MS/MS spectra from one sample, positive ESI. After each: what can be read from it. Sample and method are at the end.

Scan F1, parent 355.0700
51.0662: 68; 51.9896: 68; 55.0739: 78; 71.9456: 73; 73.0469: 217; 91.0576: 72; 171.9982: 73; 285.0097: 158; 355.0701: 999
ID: Reads as siloxane background ion. This scan alone may not settle the call. Observed at 2.5 min. CE 21.

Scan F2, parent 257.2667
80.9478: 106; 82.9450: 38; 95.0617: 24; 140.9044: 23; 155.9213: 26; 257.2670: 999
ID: Reads as inorganic or metal-containing ion. This scan alone may not settle the call. Observed at 2.5 min. CE 21.

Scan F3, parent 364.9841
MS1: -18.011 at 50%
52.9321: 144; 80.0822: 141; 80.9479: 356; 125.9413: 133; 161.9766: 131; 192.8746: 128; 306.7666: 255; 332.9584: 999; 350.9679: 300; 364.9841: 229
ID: Reads as inorganic or metal-containing ion. Observed at 2.4 min. CE 21.

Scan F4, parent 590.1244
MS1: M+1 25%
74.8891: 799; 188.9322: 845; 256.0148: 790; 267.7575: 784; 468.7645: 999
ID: Reads as inorganic or metal-containing ion. Observed at 2.5 min. CE 21.

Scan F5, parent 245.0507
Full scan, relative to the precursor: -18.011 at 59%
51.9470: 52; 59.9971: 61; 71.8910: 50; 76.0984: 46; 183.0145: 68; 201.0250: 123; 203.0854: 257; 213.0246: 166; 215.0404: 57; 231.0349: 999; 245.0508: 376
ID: Neutral losses: CH4O to 213.0246. Formula candidates: C10H14ClN2OS+ (54% of fragment height); C9H14N2O2PS+ (61% of fragment height). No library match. Observed at 2.4 min. CE 21.

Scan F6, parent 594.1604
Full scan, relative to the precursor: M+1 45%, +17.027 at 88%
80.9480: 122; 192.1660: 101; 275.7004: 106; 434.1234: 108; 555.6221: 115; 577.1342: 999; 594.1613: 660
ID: Neutral losses: NH3 to 577.1342. Tentative composition C30H28NO12+. This scan alone may not settle the call. Observed at 2.5 min. CE 21.

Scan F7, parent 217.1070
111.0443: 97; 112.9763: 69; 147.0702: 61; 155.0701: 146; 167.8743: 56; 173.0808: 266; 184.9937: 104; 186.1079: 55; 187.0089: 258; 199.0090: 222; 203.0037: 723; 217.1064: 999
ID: Tentative composition C10H17O5+. The call may need more than this one scan. The spectrum may be mixed. Observed at 2.5 min. CE 21.

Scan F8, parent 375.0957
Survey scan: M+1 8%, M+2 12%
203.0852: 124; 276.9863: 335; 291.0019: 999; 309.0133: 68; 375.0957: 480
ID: Formula candidates: C20H24BrO2+ (68% of fragment height). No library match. Observed at 2.4 min. CE 21.

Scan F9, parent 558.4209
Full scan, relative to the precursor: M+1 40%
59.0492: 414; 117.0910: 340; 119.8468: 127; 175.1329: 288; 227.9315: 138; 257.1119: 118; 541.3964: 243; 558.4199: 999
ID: [M+NH4]+ of C27H56O10, probably PPG (9), CC(O)COC(C)COC(C)COC(C)COC(C)COC(C)COC(C)COC(C)COC(C)CO. Observed at 2.5 min. CE 21.
Candidates for C27H56O10 [M+NH4]+, with the chance of each: 0.82 PPG (9), CC(O)COC(C)COC(C)COC(C)COC(C)COC(C)COC(C)COC(C)COC(C)CO; 0.18 other

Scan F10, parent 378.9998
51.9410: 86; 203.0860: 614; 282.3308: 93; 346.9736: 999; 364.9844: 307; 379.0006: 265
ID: Reads as inorganic or metal-containing ion. Observed at 2.5 min. CE 21.

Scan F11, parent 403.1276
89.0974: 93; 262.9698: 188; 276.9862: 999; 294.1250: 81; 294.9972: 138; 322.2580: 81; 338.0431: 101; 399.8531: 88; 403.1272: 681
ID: Reads as metal adduct ion. Observed at 2.5 min. CE 21.

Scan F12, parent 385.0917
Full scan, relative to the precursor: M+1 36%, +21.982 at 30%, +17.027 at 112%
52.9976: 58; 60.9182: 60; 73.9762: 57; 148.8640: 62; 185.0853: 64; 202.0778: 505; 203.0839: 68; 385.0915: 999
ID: Tentatively O=C1OCCOC(=O)c2ccc(cc2)C(=O)OCCOC(=O)c2ccc1cc2 (C20H16O8, [M+H]+). This scan alone may not settle the call. Observed at 2.5 min. CE 21.
Candidates for C20H16O8 [M+H]+, with the chance of each: 0.57 O=C1OCCOC(=O)c2ccc(cc2)C(=O)OCCOC(=O)c2ccc1cc2; 0.03 O=C1OCCOC(=O)c2cccc(c2)C(=O)OCCOC(=O)c2cccc1c2; 0.40 other

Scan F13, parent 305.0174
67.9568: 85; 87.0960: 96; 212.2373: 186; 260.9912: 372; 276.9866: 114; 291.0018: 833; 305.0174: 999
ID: Reads as metal adduct ion. This scan alone may not settle the call. Observed at 2.4 min. CE 21.

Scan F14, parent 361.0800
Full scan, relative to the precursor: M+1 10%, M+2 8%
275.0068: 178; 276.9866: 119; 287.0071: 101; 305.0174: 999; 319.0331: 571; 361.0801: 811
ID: Reads as metal adduct ion. Observed at 2.5 min. CE 21.

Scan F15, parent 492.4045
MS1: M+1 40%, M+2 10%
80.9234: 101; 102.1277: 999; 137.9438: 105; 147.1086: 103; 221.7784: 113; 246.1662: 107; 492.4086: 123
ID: Tentative composition C30H54NO4+. This scan alone may not settle the call. Observed at 2.5 min. CE 21.

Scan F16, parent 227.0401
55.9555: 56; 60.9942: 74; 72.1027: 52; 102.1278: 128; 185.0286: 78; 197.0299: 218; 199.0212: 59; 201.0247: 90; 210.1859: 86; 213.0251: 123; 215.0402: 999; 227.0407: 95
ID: Neutral losses: CH2O to 197.0299. Formula candidates: C10H12ClN2S+ (47% of fragment height). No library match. Observed at 2.4 min. CE 21.

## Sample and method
Organism: Homo sapiens; human cytomegalovirus
MS platform: Thermo Orbitrap Exploris 240
Method: positive mode, reversed phase C18
Strain: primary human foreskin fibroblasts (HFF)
Treatment: HCMV infection with vehicle (water)
Time: 72 hours post infection
Material: cultured primary fibroblast cells
Sample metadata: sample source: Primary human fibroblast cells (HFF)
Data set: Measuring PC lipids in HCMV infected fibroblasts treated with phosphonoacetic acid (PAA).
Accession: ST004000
